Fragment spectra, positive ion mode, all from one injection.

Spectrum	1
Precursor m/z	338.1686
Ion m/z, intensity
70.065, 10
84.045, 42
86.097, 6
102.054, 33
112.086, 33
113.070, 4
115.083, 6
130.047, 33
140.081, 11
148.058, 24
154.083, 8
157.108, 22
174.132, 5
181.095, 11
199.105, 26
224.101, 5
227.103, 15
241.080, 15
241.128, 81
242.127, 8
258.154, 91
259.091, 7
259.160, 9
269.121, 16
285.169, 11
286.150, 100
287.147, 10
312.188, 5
Small ions: 102.054 C4H8NO2+, 70.065 C4H8N+. Formula candidates: C16H24N3O5+ (score 0.31, explains 77%). It comes off at 40 s.

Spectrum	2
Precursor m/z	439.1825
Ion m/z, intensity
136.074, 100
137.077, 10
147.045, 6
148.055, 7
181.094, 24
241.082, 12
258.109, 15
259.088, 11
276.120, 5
Tentatively Tyr-Gln-Glu, NC(=O)CCC(NC(=O)C(N)Cc1ccc(O)cc1)C(=O)NC(CCC(=O)O)C(=O)O or a related isomer (C19H26N4O8, [M+H]+). Estimated probability 0.65. It comes off at 26 s.
Fragment ions: m/z 136.074 C8H10NO+; m/z 181.094 C9H13N2O2+; m/z 241.082 C13H11N3O2+•; m/z 258.109 C15H16NO3+; m/z 259.088 C10H15N2O6+; m/z 276.120 C15H18NO4+
Structure candidates for C19H26N4O8 [M+H]+, most likely first: Tyr-Gln-Glu, NC(=O)CCC(NC(=O)C(N)Cc1ccc(O)cc1)C(=O)NC(CCC(=O)O)C(=O)O: 65%; none of these: 35%

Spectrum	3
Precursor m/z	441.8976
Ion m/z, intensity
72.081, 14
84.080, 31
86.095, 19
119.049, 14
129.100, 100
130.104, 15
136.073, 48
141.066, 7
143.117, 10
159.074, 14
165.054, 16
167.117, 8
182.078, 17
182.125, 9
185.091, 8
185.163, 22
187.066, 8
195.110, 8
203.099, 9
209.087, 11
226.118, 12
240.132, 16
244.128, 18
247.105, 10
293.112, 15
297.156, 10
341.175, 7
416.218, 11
Small ions: 159.074 C6H11N2O3+, 143.117 C7H15N2O+, 86.095 C5H12N+, 84.080 C5H10N+, 72.081 C4H10N+. It comes off at 149 s.

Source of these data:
Organism or sample type: Mus musculus
Mass spectrometer: impact
Preparation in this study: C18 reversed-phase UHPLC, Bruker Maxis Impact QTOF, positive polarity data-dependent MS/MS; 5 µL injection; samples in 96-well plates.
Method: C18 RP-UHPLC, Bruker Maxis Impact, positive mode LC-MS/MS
Tags: GNPS, Metabolomics, mus musculus
Accession: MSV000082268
